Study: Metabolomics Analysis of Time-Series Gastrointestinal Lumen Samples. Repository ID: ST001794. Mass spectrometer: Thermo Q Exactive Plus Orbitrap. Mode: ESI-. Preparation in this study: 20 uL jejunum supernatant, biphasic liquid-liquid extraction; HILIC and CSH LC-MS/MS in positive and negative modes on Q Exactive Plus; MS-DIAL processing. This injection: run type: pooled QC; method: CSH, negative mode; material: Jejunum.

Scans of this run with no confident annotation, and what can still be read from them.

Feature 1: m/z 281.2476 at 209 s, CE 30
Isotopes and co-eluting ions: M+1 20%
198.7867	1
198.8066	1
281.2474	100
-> Ion formula probably C18H33O2-. A better scan would help confirm this.

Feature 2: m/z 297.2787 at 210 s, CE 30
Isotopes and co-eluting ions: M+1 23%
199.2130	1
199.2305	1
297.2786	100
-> Ion formula probably C19H37O2-. A better scan would help confirm this.

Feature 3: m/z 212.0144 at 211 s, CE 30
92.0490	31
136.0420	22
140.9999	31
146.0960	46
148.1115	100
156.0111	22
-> No confident formula. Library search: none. The spectrum may be mixed.

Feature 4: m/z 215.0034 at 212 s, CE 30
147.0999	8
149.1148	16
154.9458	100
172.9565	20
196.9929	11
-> Formula candidates: C8H8ClN2OS-, score 0.37; C10H9Cl2O-, score 0.30. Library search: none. The spectrum may be mixed.

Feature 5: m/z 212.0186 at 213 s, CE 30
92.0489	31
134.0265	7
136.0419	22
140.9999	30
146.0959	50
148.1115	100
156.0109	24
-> No confident formula. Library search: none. The spectrum may be mixed.

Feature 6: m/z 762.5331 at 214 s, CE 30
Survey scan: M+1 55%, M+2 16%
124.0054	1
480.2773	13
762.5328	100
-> Ion formula probably C44H76NO7S-. Class: Steroids and steroid derivatives. Estimated probability 0.68.
Peak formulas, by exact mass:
m/z 762.5328 C44H76NO7S- precursor
m/z 480.2773 C26H42NO5S-
Possible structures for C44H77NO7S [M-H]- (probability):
CCCCCCCCC=CCCCCCCCC(=O)OC1CCC2(C)C(CCC3C2CC(O)C2(C)C(C(C)CCC(=O)NCCS(=O)(=O)O)CCC32)C1 (35%)
not listed (65%)

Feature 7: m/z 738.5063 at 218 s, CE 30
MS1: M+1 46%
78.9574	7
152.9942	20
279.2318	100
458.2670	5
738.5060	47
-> C41H73NO8P-; most likely C41H74NO8P as [M-H]-. No structure assigned. Estimated probability 1.00.
Peak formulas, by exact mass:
m/z 738.5060 C41H73NO8P- precursor
m/z 458.2670 C23H41NO6P-
m/z 279.2318 C18H31O2-
m/z 152.9942 C3H6O5P-
Possible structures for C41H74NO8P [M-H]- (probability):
LNAPE 18:2/N-18:2, CCCCCC=CCC=CCCCCCCCC(=O)NCCOP(=O)(O)OCC(O)COC(=O)CCCCCCCC=CCC=CCCCCC (30%)
not listed (70%)

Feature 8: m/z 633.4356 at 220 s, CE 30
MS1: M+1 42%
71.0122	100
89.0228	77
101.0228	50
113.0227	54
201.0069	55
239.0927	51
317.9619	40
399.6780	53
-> Ion formula probably C37H61O8-. A better scan would help confirm this. Some main peaks are unassigned, so the spectrum may be mixed.

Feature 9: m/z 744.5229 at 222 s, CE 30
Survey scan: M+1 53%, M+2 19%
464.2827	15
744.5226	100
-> Ion formula probably C44H74NO6S-. Another ion of the same compound would help confirm this. Estimated probability 0.73.
Peak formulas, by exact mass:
m/z 744.5226 C44H74NO6S- precursor
m/z 464.2827 C26H42NO4S-

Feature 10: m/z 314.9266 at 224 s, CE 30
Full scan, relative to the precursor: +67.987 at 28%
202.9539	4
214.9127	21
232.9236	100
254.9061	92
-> Reads as inorganic or metal-containing ion. Estimated probability 0.80.

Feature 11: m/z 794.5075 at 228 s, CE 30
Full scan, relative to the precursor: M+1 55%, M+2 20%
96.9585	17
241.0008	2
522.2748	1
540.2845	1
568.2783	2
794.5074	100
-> Composition C40H76NO12S-; not identified further.

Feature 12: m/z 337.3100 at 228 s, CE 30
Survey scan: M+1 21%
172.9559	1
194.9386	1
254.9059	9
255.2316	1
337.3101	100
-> Ion formula probably C22H41O2-.

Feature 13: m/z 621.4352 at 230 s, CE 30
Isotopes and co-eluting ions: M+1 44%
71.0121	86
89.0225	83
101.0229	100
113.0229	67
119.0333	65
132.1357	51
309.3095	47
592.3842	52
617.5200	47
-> Ion formula probably C36H61O8-. A better scan would help confirm this. Some main peaks are unassigned, so the spectrum may be mixed.

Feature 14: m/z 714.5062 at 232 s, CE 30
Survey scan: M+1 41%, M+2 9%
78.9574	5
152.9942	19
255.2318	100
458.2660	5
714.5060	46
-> C39H73NO8P-; most likely C39H74NO8P as [M-H]-. No structure assigned. Class: Glycerophospholipids. Estimated probability 0.99.
Peak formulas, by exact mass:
m/z 714.5060 C39H73NO8P- precursor
m/z 458.2660 C23H41NO6P-
m/z 255.2318 C16H31O2-
m/z 152.9942 C3H6O5P-
Possible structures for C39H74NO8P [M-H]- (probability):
LNAPE 16:0/N-18:2, CCCCCC=CCC=CCCCCCCCC(=O)NCCOP(=O)(O)OCC(O)COC(=O)CCCCCCCCCCCCCCC (17%)
CCCC=CCC=CCCCCCCCC(=O)NCCOP(=O)(O)OCC(O)COC(=O)CCCCCCCCCCCCCCCCC (4%)
CCCCC=CCC=CCCCCCCCC(=O)NCCOP(=O)(O)OCC(O)COC(=O)CCCCCCCCCCCCCCCC (4%)
CCCCCCC=CCC=CCCCCCCCC(=O)NCCOP(=O)(O)OCC(O)COC(=O)CCCCCCCCCCCCCC (4%)
not listed (71%)

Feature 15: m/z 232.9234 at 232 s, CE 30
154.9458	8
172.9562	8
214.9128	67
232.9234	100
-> Reads as inorganic or metal-containing ion. Estimated probability 0.80.
